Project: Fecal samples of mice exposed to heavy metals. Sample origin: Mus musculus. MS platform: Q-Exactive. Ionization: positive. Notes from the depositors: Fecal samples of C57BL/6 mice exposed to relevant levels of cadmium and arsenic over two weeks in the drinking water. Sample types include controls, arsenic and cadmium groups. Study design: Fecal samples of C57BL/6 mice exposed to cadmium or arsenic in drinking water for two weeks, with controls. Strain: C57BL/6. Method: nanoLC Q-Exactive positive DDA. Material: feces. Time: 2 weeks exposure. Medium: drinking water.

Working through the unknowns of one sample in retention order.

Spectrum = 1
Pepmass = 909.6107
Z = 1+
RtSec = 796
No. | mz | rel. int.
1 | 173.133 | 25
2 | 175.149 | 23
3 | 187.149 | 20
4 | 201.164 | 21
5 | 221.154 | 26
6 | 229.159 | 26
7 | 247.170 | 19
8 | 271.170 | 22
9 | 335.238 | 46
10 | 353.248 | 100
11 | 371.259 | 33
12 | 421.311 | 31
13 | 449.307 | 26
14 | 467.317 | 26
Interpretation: By mass alone: 173.133 C13H17+.

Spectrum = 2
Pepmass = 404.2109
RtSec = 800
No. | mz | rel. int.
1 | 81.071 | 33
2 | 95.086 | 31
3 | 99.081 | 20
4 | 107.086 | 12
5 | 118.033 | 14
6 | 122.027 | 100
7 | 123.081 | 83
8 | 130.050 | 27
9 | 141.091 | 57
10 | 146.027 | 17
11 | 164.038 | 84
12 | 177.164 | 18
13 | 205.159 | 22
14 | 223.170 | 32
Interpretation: Likely formula C19H33NO6S ([M+H]+, ion C19H34NO6S+). Class: Carboxylic acids and derivatives. Estimated probability 0.84.
Peak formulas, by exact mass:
- 81.071 C6H9+
- 95.086 C7H11+
- 99.081 C6H11O+
- 107.086 C8H11+
- 118.033 C4H8NOS+
- 122.027 C3H8NO2S+
- 123.081 C8H11O+
- 130.050 C5H8NO3+
- 141.091 C8H13O2+
- 146.027 C5H8NO2S+
- 164.038 C5H10NO3S+
- 177.164 C13H21+
- 205.159 C14H21O+ (C5H13NO5S lost)
- 223.170 C14H23O2+ (C5H11NO4S lost)

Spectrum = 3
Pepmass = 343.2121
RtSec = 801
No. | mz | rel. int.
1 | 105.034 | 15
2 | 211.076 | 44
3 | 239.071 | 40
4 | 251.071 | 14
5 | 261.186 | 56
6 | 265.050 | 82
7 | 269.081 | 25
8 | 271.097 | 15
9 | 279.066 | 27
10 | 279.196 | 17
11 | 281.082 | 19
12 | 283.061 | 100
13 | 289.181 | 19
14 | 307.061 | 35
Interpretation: Ion formula C18H31O6+; adduct and structure open. A better scan would help confirm this. Some main peaks are unassigned, so the spectrum may be mixed.

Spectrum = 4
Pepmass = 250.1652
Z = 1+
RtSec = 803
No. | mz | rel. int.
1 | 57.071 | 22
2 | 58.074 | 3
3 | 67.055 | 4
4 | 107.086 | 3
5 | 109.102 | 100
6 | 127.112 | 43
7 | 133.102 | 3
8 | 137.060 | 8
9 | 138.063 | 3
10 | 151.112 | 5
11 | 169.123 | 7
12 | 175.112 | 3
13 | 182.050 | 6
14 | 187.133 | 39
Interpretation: Ion formula probably C11H24NO5+. Estimated probability 0.85.
Peak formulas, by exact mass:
- 57.071 C4H9+ (C7H15NO5 lost)
- 67.055 C5H7+ (C6H17NO5 lost)
- 109.102 C8H13+ (C3H11NO5 lost)
- 127.112 C8H15O+ (C3H9NO4 lost)
- 137.060 C8H9O2+ (C3H15NO3 lost)
- 151.112 C10H15O+ (CH9NO4 lost)
- 169.123 C10H17O2+ (CH7NO3 lost)
- 187.133 C10H19O3+ (CH5NO2 lost)

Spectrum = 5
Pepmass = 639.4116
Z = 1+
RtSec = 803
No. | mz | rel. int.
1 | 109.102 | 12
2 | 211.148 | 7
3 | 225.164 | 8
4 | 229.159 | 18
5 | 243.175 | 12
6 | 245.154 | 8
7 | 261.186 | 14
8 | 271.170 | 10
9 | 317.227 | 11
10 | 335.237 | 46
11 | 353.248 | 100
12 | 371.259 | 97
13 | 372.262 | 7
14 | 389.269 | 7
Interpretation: Ion formula probably C35H59O10+. Estimated probability 0.59.
Peak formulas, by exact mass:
- 109.102 C8H13+
- 211.148 C16H19+
- 225.164 C17H21+
- 229.159 C16H21O+
- 243.175 C17H23O+
- 245.154 C16H21O2+
- 261.186 C17H25O2+
- 271.170 C18H23O2+
- 317.227 C24H29+
- 335.237 C24H31O+
- 371.259 C24H35O3+
- 389.269 C24H37O4+

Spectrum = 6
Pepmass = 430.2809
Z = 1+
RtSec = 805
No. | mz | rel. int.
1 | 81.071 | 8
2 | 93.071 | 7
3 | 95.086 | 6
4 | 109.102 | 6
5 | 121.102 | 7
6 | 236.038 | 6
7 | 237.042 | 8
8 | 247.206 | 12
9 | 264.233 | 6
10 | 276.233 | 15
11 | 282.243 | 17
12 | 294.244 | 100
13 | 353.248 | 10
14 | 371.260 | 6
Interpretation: Ion formula probably C22H40NO7+. Estimated probability 0.78.
Peak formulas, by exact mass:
- 81.071 C6H9+
- 93.071 C7H9+
- 95.086 C7H11+
- 109.102 C8H13+
- 121.102 C9H13+
- 247.206 C17H27O+ (C5H13NO6 lost)
- 264.233 C17H30NO+ (C5H10O6 lost)
- 276.233 C18H30NO+ (C4H10O6 lost)
- 282.243 C17H32NO2+ (C5H8O5 lost)
- 294.244 C18H32NO2+ (C4H8O5 lost)

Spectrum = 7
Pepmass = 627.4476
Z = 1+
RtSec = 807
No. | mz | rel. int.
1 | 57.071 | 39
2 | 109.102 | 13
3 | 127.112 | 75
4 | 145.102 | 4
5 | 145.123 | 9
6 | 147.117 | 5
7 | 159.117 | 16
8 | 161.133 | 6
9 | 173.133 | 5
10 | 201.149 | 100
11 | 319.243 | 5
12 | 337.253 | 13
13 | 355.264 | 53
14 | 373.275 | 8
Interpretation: By mass alone: 161.133 C12H17+, 159.117 C12H15+, 109.102 C8H13+, 57.071 C4H9+.

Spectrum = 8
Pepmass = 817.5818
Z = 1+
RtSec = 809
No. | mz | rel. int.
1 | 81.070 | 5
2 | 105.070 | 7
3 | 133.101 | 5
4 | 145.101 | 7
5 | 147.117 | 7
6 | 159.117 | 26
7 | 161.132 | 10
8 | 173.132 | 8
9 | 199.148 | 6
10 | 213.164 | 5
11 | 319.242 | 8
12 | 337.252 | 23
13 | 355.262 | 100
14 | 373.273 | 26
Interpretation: Ion formula C48H81O10+; adduct and structure open.

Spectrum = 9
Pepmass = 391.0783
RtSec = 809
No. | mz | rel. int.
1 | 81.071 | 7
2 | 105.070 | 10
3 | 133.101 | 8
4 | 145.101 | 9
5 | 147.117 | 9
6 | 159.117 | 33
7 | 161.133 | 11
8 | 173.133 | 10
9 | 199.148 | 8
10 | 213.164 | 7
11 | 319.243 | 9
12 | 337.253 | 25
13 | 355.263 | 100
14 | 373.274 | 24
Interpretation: Ion formula probably C20H16NaO7+. This ion alone may not settle the call. Some main peaks are unassigned, so the spectrum may be mixed.

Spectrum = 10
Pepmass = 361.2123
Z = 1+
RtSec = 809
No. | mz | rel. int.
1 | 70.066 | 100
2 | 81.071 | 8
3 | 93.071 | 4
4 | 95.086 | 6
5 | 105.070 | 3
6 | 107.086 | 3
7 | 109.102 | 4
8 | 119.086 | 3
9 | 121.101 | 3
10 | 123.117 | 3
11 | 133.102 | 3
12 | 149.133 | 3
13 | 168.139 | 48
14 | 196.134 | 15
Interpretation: Tentatively CC(C)(C)CC(=O)N1CCCC1C(=O)NC(Cc1ccccc1)C(=O)O or a related isomer (C20H28N2O4, [M+H]+). Class: Carboxylic acids and derivatives. Estimated probability 0.51.
Peak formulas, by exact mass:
- 70.066 C4H8N+
- 81.071 C6H9+
- 95.086 C7H11+
- 109.102 C8H13+
- 168.139 C10H18NO+ (C10H11NO3 lost)
- 196.134 C11H18NO2+ (C9H11NO2 lost)

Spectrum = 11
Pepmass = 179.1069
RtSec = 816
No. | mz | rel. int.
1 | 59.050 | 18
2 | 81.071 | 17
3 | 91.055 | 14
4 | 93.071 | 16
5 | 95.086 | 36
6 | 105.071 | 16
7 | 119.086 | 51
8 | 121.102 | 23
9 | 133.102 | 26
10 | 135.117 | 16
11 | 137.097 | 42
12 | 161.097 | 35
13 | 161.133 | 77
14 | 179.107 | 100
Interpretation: Ion formula C11H15O2+; adduct and structure open. Possibly formed in the source. Estimated probability 1.00.
Peak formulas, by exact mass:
- 59.050 C3H7O+ (C8H8O lost)
- 81.071 C6H9+ (C5H6O2 lost)
- 91.055 C7H7+ (C4H8O2 lost)
- 93.071 C7H9+ (C4H6O2 lost)
- 95.086 C7H11+ (C4H4O2 lost)
- 105.071 C8H9+ (C3H6O2 lost)
- 119.086 C9H11+ (C2H4O2 lost)
- 121.102 C9H13+ (C2H2O2 lost)
- 133.102 C10H13+ (CH2O2 lost)
- 135.117 C10H15+ (CO2 lost)
- 137.097 C9H13O+ (C2H2O lost)
- 161.097 C11H13O+ (H2O lost)
- 179.107 precursor

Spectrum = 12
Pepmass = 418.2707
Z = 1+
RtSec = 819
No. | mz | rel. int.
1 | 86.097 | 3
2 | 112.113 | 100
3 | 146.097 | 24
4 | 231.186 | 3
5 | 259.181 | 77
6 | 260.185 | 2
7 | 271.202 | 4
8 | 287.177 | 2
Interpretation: Ion formula probably C23H36N3O4+. Estimated probability 0.64.
Peak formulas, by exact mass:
- 112.113 C7H14N+
- 146.097 C10H12N+
- 259.181 C16H23N2O+ (C7H13NO3 lost)
- 271.202 C14H27N2O3+ (C9H9NO lost)

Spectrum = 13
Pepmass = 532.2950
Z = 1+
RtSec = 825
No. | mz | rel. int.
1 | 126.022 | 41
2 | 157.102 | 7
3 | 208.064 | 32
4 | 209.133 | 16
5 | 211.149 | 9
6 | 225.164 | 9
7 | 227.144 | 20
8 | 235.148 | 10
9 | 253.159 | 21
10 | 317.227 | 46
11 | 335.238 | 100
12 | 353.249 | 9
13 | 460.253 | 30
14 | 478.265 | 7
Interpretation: Likely formula C26H45NO8S ([M+H]+, ion C26H46NO8S+). Class: Steroids and steroid derivatives. Estimated probability 0.86.
Chance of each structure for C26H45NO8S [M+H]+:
- CC(CCC(=O)NCCS(=O)(=O)O)C1CCC2(O)C3C(O)CC4CC(O)CC(O)C4(C)C3CCC12C: 4%
- CC(CCC(=O)NCCS(=O)(=O)O)C1CCC2C3C(O)C(O)C4CC(O)CCC4(C)C3CC(O)C12C (in silico): 3%
- CC(CCC(=O)NCCS(=O)(=O)O)C1C(O)CC2C3C(O)C(O)C4CC(O)CCC4(C)C3CCC21C (in silico): 3%
- none of these: 90%
Peak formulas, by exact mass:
- 126.022 C2H8NO3S+
- 157.102 C12H13+
- 208.064 C7H14NO4S+
- 209.133 C16H17+
- 211.149 C16H19+
- 225.164 C17H21+
- 227.144 C16H19O+
- 235.148 C18H19+
- 253.159 C18H21O+
- 317.227 C24H29+
- 335.238 C24H31O+ (C2H15NO7S lost)
- 353.249 C24H33O2+ (C2H13NO6S lost)
- 460.253 C26H38NO4S+ (H8O4 lost)
- 478.265 C26H40NO5S+ (3 H2O lost)

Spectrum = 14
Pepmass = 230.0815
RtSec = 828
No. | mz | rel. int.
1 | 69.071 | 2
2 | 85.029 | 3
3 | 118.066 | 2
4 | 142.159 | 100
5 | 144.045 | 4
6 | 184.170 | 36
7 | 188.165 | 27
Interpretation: Ion formula C13H12NO3+; adduct and structure open. A better scan would help confirm this. Some main peaks are unassigned, so the spectrum may be mixed.

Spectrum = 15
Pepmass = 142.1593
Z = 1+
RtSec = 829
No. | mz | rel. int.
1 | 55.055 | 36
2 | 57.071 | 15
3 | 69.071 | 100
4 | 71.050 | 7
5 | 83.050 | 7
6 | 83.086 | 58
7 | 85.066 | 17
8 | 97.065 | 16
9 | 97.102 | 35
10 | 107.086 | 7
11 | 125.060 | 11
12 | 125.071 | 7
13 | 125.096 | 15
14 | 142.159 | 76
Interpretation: Ion formula probably C9H20N+. This spectrum alone may not be enough to confirm it. Estimated probability 0.66.
Peak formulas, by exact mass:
- 55.055 C4H7+ (C5H13N lost)
- 57.071 C4H9+ (C5H11N lost)
- 69.071 C5H9+ (C4H11N lost)
- 83.086 C6H11+ (C3H9N lost)
- 97.102 C7H13+ (C2H7N lost)
- 142.159 precursor
